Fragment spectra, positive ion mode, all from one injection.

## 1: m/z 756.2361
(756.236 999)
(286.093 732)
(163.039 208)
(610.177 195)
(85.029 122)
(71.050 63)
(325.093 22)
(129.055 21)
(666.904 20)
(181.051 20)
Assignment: Ranked ion formulas (unconfirmed): C33H42NO19+ (score 0.82, explains 95%). Assuming C33H42NO19+: peaks explained: 610.177 C27H32NO15+, 286.093 C12H16NO7+, 163.039 C9H7O3+, 85.029 C4H5O2+, 71.050 C4H7O+. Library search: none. Retention time: 212 s.

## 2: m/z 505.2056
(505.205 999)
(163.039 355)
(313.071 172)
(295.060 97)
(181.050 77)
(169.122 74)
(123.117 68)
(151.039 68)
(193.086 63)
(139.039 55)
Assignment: Fragments with one fitting formula: 123.117 C9H15+. No confident formula. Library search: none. Retention time: 291 s.

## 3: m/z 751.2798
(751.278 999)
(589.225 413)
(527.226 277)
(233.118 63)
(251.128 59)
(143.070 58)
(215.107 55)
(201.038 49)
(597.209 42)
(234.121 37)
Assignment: C34H48NaO17+; most likely C34H48O17 as [M+Na]+. No structure assigned. Confidence 0.74. Retention time: 284 s.
Peak formulas, by exact mass: 143.070 C7H11O3+; 201.038 C6H10NaO6+; 215.107 C14H15O2+; 233.118 C14H17O3+; 251.128 C14H19O4+; 527.226 C27H36NaO9+; 589.225 C28H38NaO12+; 751.278 C34H48NaO17+ precursor

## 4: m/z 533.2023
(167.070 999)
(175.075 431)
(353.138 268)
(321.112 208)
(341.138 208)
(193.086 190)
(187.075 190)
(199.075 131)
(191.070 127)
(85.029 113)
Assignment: [M+H-H2O]+ of C27H34O12; a weak lead is COc1cc(C2Oc3c(OC)cc(C=CCO)cc3C2COC2OC(CO)C(O)C(O)C2O)cc(OC)c1O or something close to it. Class: 2-arylbenzofuran flavonoids. Confidence 0.52. Retention time: 280 s.
Peak formulas, by exact mass: 85.029 C4H5O2+; 167.070 C9H11O3+; 175.075 C11H11O2+; 187.075 C12H11O2+; 191.070 C11H11O3+; 193.086 C11H13O3+; 199.075 C13H11O2+; 321.112 C20H17O4+; 341.138 C20H21O5+; 353.138 C21H21O5+

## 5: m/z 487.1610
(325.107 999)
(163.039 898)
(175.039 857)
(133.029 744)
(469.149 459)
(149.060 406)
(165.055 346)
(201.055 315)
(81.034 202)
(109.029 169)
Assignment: Best ion formula, uncertain: C25H27O10+. Confidence 0.56. Retention time: 270 s.
Peak formulas, by exact mass: 81.034 C5H5O+; 109.029 C6H5O2+; 133.029 C8H5O2+; 149.060 C9H9O2+; 163.039 C9H7O3+; 165.055 C9H9O3+; 175.039 C10H7O3+; 201.055 C12H9O3+; 325.107 C19H17O5+; 469.149 C25H25O9+ (loss of H2O)

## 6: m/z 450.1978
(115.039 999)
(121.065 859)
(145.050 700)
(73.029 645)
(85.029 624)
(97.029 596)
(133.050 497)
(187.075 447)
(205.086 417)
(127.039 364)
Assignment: [M+NH4]+ of C19H28O11; a weak lead is OCC1OC(OCCc2ccc(O)cc2)C(OC2OCC(O)C(O)C2O)C(O)C1O or something close to it. Confidence 0.52. Retention time: 203 s.
Peak formulas, by exact mass: 73.029 C3H5O2+; 85.029 C4H5O2+; 97.029 C5H5O2+; 115.039 C5H7O3+; 121.065 C8H9O+; 127.039 C6H7O3+; 133.050 C5H9O4+; 145.050 C6H9O4+; 187.075 C12H11O2+; 205.086 C12H13O3+
Structure candidates for C19H28O11 [M+NH4]+, most likely first: OCC1OC(OCCc2ccc(O)cc2)C(OC2OCC(O)C(O)C2O)C(O)C1O (0.29); OCCc1ccc(OC2OC(COC3OCC(O)C(O)C3O)C(O)C(O)C2O)cc1 (0.09); Oc1ccc(CCOC2OC(COC3OCC(O)C(O)C3O)C(O)C(O)C2O)cc1 (0.08); Darendoside A, OCC1OC(OCCc2ccc(O)cc2)C(OC2OCC(O)(CO)C2O)C(O)C1O (0.03); none of these (0.51)

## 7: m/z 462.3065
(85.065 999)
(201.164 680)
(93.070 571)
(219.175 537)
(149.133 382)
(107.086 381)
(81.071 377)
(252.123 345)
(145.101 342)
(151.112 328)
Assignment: The ion is C23H44NO8+. A better scan would help confirm this. Confidence 0.92. Retention time: 281 s.
Peak formulas, by exact mass: 81.071 C6H9+; 85.065 C5H9O+; 93.070 C7H9+; 107.086 C8H11+; 145.101 C11H13+; 149.133 C11H17+; 151.112 C10H15O+; 201.164 C15H21+; 219.175 C15H23O+; 252.123 C13H18NO4+

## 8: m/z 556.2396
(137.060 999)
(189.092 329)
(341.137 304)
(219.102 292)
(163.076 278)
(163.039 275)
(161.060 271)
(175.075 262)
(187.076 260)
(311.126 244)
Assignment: Likely COc1cc(C(O)C2COC(c3ccc(OC4OC(CO)C(O)C(O)C4O)c(OC)c3)C2CO)ccc1O or a close isomer (C26H34O12, [M+NH4]+). Confidence 0.90. Retention time: 205 s.
Peak formulas, by exact mass: 137.060 C8H9O2+; 161.060 C10H9O2+; 163.039 C9H7O3+; 163.076 C10H11O2+; 175.075 C11H11O2+; 187.076 C12H11O2+; 189.092 C12H13O2+; 219.102 C13H15O3+
Structure candidates for C26H34O12 [M+NH4]+, most likely first: olivil 4-O-glucopyranoside, COc1cc(CC2(O)COC(c3ccc(OC4OC(CO)C(O)C(O)C4O)c(OC)c3)C2CO)ccc1O (0.08); COc1cc(C(O)C2COC(c3ccc(OC4OC(CO)C(O)C(O)C4O)c(OC)c3)C2CO)ccc1O (0.08); Olivil 4'-O-glucoside, COc1cc(C2OCC(O)(Cc3ccc(OC4OC(CO)C(O)C(O)C4O)c(OC)c3)C2CO)ccc1O (0.06); COc1cc2c(cc1O)CC(O)(CO)C(CO)C2c1ccc(OC2OC(CO)C(O)C(O)C2O)c(OC)c1 (0.05); Tanegoside (Not validated), COc1cc(C2OCC(C(OC3OC(CO)C(O)C(O)C3O)c3ccc(O)c(OC)c3)C2CO)ccc1O (0.04); none of these (0.69)

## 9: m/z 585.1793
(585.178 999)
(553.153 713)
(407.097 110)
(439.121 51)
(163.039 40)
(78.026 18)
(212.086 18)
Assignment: Neutral losses: CH4O to 553.153. No confident formula. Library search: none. Retention time: 201 s.

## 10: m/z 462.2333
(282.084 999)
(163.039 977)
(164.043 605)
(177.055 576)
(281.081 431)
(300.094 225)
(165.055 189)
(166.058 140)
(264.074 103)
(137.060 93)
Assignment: The ion is C21H36NO10+. A better scan would help confirm this. Retention time: 254 s.

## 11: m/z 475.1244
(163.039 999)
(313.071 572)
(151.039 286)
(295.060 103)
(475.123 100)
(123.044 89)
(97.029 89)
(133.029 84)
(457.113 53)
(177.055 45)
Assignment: Best ion formula, uncertain: C23H23O11+. Confidence 0.78. Retention time: 290 s.
Peak formulas, by exact mass: 97.029 C5H5O2+; 123.044 C7H7O2+; 133.029 C8H5O2+; 151.039 C8H7O3+; 163.039 C9H7O3+; 177.055 C10H9O3+; 295.060 C17H11O5+; 313.071 C17H13O6+; 457.113 C23H21O10+ (loss of H2O); 475.123 C23H23O11+ precursor

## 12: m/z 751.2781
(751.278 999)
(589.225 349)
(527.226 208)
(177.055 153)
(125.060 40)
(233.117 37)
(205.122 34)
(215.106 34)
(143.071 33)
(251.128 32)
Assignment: C34H48NaO17+; most likely C34H48O17 as [M+Na]+. No structure assigned. Confidence 0.74. Retention time: 277 s.
Peak formulas, by exact mass: 125.060 C7H9O2+; 143.071 C7H11O3+; 177.055 C10H9O3+; 205.122 C13H17O2+; 233.117 C14H17O3+; 251.128 C14H19O4+; 527.226 C27H36NaO9+; 589.225 C28H38NaO12+; 751.278 C34H48NaO17+ precursor

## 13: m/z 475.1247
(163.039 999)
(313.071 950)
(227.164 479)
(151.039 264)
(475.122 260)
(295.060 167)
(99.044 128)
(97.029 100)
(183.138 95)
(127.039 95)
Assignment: Best ion formula, uncertain: C23H23O11+. Confidence 0.78. Retention time: 285 s.
Peak formulas, by exact mass: 97.029 C5H5O2+; 99.044 C5H7O2+; 127.039 C6H7O3+; 151.039 C8H7O3+; 163.039 C9H7O3+; 295.060 C17H11O5+; 313.071 C17H13O6+; 475.122 C23H23O11+ precursor

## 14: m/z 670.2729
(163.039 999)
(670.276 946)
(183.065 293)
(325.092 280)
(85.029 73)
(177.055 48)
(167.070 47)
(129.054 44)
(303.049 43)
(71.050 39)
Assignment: Best ion formula, uncertain: C31H44NO15+. Confidence 0.64. Retention time: 267 s.
Peak formulas, by exact mass: 85.029 C4H5O2+; 129.054 C6H9O3+; 163.039 C9H7O3+; 167.070 C9H11O3+; 177.055 C10H9O3+; 183.065 C9H11O4+; 325.092 C15H17O8+; 670.276 C31H44NO15+ precursor

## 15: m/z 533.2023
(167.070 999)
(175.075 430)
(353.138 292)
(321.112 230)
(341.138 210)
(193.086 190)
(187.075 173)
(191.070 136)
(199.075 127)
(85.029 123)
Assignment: [M+H-H2O]+ of C27H34O12; a weak lead is COc1cc(C2Oc3c(OC)cc(C=CCO)cc3C2COC2OC(CO)C(O)C(O)C2O)cc(OC)c1O or something close to it. Class: 2-arylbenzofuran flavonoids. Confidence 0.52. Retention time: 279 s.
Peak formulas, by exact mass: 85.029 C4H5O2+; 167.070 C9H11O3+; 175.075 C11H11O2+; 187.075 C12H11O2+; 191.070 C11H11O3+; 193.086 C11H13O3+; 199.075 C13H11O2+; 321.112 C20H17O4+; 341.138 C20H21O5+; 353.138 C21H21O5+

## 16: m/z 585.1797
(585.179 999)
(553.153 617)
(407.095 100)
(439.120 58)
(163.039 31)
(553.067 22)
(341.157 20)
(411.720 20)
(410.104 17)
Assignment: Ranked ion formulas (unconfirmed): C21H33N2O17+ (score 0.12, explains 86%). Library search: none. Retention time: 203 s.

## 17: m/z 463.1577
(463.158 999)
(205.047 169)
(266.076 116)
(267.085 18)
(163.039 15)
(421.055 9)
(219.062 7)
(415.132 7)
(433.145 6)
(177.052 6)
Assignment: Tentatively COc1cc(C(O)C(CO)Oc2c(OC)cc(C(O)C(O)CO)cc2OC)ccc1O (C21H28O10, [M+Na]+). Confidence 0.60. Retention time: 213 s.
Peak formulas, by exact mass: 163.039 C9H7O3+; 205.047 C9H10NaO4+; 266.076 C11H15NaO6+•; 267.085 C11H16NaO6+; 463.158 C21H28NaO10+ precursor
Structure candidates for C21H28O10 [M+Na]+, most likely first: COc1cc(C(O)C(CO)Oc2c(OC)cc(C(O)C(O)CO)cc2OC)ccc1O (0.60); none of these (0.40)

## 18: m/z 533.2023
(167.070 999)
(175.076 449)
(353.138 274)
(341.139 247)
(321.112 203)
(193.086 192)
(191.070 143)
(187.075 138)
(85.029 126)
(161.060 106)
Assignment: [M+H-H2O]+ of C27H34O12; a weak lead is COc1cc(C2Oc3c(OC)cc(C=CCO)cc3C2COC2OC(CO)C(O)C(O)C2O)cc(OC)c1O or something close to it. Confidence 0.52. Retention time: 282 s.
Peak formulas, by exact mass: 85.029 C4H5O2+; 161.060 C10H9O2+; 167.070 C9H11O3+; 175.076 C11H11O2+; 187.075 C12H11O2+; 191.070 C11H11O3+; 193.086 C11H13O3+; 321.112 C20H17O4+; 341.139 C20H21O5+; 353.138 C21H21O5+

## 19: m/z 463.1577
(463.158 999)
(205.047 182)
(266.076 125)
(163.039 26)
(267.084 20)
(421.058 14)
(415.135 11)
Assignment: Tentatively COc1cc(C(O)C(CO)Oc2c(OC)cc(C(O)C(O)CO)cc2OC)ccc1O (C21H28O10, [M+Na]+). Confidence 0.60. Retention time: 212 s.
Peak formulas, by exact mass: 163.039 C9H7O3+; 205.047 C9H10NaO4+; 266.076 C11H15NaO6+•; 267.084 C11H16NaO6+; 463.158 C21H28NaO10+ precursor
Structure candidates for C21H28O10 [M+Na]+, most likely first: COc1cc(C(O)C(CO)Oc2c(OC)cc(C(O)C(O)CO)cc2OC)ccc1O (0.60); none of these (0.40)

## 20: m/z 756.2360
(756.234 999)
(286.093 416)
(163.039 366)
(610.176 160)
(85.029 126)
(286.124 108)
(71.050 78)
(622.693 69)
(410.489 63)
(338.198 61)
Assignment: Fragments with one fitting formula: 85.029 C4H5O2+, 71.050 C4H7O+. No confident formula. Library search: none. Retention time: 213 s.

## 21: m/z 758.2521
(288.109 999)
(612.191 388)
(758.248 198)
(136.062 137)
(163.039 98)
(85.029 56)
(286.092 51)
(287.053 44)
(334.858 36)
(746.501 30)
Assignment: Best ion formula, uncertain: C33H44NO19+. Confidence 0.53. Retention time: 212 s.
Peak formulas, by exact mass: 85.029 C4H5O2+; 163.039 C9H7O3+; 286.092 C12H16NO7+; 288.109 C12H18NO7+; 612.191 C24H36O18+•; 758.248 C33H44NO19+ precursor

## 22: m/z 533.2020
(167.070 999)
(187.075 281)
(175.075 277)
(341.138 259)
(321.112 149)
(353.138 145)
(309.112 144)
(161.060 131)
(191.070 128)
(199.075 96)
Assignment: [M+H-H2O]+ of C27H34O12; a weak lead is COc1cc(C2Oc3c(OC)cc(C=CCO)cc3C2COC2OC(CO)C(O)C(O)C2O)cc(OC)c1O or something close to it. Confidence 0.51. Retention time: 265 s.
Peak formulas, by exact mass: 161.060 C10H9O2+; 167.070 C9H11O3+; 175.075 C11H11O2+; 187.075 C12H11O2+; 191.070 C11H11O3+; 199.075 C13H11O2+; 309.112 C19H17O4+; 321.112 C20H17O4+; 341.138 C20H21O5+; 353.138 C21H21O5+

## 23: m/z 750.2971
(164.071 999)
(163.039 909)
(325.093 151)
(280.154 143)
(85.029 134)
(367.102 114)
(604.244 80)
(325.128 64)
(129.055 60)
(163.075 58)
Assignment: Best ion formula, uncertain: C36H48NO16+. A better scan would help confirm this. Confidence 0.62. Retention time: 269 s.
Peak formulas, by exact mass: 85.029 C4H5O2+; 129.055 C6H9O3+; 163.039 C9H7O3+; 163.075 C10H11O2+; 164.071 C9H10NO2+; 325.093 C15H17O8+; 325.128 C16H21O7+

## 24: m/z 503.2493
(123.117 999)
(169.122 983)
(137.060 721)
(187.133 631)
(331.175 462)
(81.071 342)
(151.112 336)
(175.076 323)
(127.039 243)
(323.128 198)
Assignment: C24H39O11+; most likely C24H38O11 as [M+H]+. No structure assigned. Confidence 0.79. Retention time: 286 s.
Peak formulas, by exact mass: 81.071 C6H9+; 123.117 C9H15+; 127.039 C6H7O3+; 137.060 C8H9O2+; 151.112 C10H15O+; 169.122 C10H17O2+; 175.076 C11H11O2+; 187.133 C10H19O3+; 331.175 C16H27O7+

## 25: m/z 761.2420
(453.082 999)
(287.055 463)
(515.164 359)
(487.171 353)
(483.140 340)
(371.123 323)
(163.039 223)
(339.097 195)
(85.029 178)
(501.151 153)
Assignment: Fragments with one fitting formula: 85.029 C4H5O2+. No confident formula. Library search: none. Retention time: 289 s.

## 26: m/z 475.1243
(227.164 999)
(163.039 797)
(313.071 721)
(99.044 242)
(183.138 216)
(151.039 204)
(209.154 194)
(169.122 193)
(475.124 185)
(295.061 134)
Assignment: C23H23O11+; most likely C23H22O11 as [M+H]+. No structure assigned. Confidence 0.71. Retention time: 283 s.
Peak formulas, by exact mass: 99.044 C5H7O2+; 151.039 C8H7O3+; 163.039 C9H7O3+; 295.061 C17H11O5+; 313.071 C17H13O6+; 475.124 C23H23O11+ precursor

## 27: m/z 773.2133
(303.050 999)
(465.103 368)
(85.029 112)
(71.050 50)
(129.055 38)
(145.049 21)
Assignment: C33H41O21+; most likely C33H40O21 as [M+H]+. No structure assigned. Confidence 1.00. Retention time: 238 s.
Peak formulas, by exact mass: 71.050 C4H7O+; 85.029 C4H5O2+; 303.050 C15H11O7+; 465.103 C21H21O12+
Structure candidates for C33H40O21 [M+H]+, most likely first: CC1OC(OC2C(Oc3c(-c4ccc(O)c(O)c4)oc4cc(OC5OC(CO)C(O)C(O)C5O)cc(O)c4c3=O)OC(CO)C(O)C2O)C(O)C(O)C1O (0.08); CC1OC(OCC2OC(Oc3c(-c4ccc(O)cc4)oc4cc(O)c(OC5OC(CO)C(O)C(O)C5O)c(O)c4c3=O)C(O)C(O)C2O)C(O)C(O)C1O (0.04); CC1OC(OCC2OC(Oc3cc(O)c4c(=O)c(OC5OC(CO)C(O)C(O)C5O)c(-c5ccc(O)c(O)c5)oc4c3)C(O)C(O)C2O)C(O)C(O)C1O (0.03); none of these (0.85)

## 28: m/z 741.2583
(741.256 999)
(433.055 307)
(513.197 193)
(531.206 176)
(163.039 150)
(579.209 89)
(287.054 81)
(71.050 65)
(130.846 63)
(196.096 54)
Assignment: Best ion formula, uncertain: C32H46NaO18+. Confidence 0.73. Retention time: 268 s.
Peak formulas, by exact mass: 71.050 C4H7O+; 163.039 C9H7O3+; 287.054 C13H12NaO6+; 531.206 C22H36NaO13+; 579.209 C28H35O13+; 741.256 C32H46NaO18+ precursor

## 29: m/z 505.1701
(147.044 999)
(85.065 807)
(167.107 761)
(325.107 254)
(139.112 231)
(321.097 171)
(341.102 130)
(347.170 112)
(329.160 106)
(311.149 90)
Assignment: Best ion formula, uncertain: C25H29O11+. Confidence 0.65. Retention time: 250 s.
Peak formulas, by exact mass: 85.065 C5H9O+; 139.112 C9H15O+; 147.044 C9H7O2+; 167.107 C10H15O2+; 311.149 C16H23O6+; 321.097 C16H17O7+; 325.107 C19H17O5+

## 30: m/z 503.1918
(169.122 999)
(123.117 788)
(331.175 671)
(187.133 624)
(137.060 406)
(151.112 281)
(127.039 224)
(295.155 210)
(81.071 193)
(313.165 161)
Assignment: Best ion formula, uncertain: C26H31O10+. Confidence 0.77. Retention time: 286 s.
Peak formulas, by exact mass: 81.071 C6H9+; 123.117 C9H15+; 127.039 C6H7O3+; 137.060 C8H9O2+; 151.112 C10H15O+; 169.122 C10H17O2+; 187.133 C10H19O3+; 295.155 C16H23O5+; 313.165 C16H25O6+

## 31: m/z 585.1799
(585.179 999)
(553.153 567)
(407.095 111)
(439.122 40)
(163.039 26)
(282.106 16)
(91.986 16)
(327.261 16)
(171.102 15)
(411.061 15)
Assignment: Neutral losses: CH4O to 553.153. No confident formula. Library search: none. Retention time: 206 s.

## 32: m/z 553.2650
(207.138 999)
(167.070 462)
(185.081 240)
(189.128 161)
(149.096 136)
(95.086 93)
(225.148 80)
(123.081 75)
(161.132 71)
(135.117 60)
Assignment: C28H41O11+; most likely C28H40O11 as [M+H]+. No structure assigned. Confidence 0.81. Retention time: 236 s.
Peak formulas, by exact mass: 95.086 C7H11+; 123.081 C8H11O+; 135.117 C10H15+; 149.096 C10H13O+; 161.132 C12H17+; 167.070 C9H11O3+; 185.081 C9H13O4+; 189.128 C13H17O+; 207.138 C13H19O2+

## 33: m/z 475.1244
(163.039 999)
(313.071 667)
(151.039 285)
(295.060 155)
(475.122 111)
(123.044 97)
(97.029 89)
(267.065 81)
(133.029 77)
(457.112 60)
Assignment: Best ion formula, uncertain: C23H23O11+. Confidence 0.78. Retention time: 289 s.
Peak formulas, by exact mass: 97.029 C5H5O2+; 123.044 C7H7O2+; 133.029 C8H5O2+; 151.039 C8H7O3+; 163.039 C9H7O3+; 267.065 C16H11O4+; 295.060 C17H11O5+; 313.071 C17H13O6+; 475.122 C23H23O11+ precursor

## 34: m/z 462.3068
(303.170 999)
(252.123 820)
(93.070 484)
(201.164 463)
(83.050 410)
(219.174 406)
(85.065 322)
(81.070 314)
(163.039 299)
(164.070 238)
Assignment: The ion is C23H44NO8+. Confidence 0.99. Retention time: 280 s.
Peak formulas, by exact mass: 81.070 C6H9+; 83.050 C5H7O+; 85.065 C5H9O+; 93.070 C7H9+; 163.039 C9H7O3+; 164.070 C9H10NO2+; 201.164 C15H21+; 219.174 C15H23O+; 252.123 C13H18NO4+

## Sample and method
Organism or sample type: Forsythia
Instrument: Orbitrap Fusion
This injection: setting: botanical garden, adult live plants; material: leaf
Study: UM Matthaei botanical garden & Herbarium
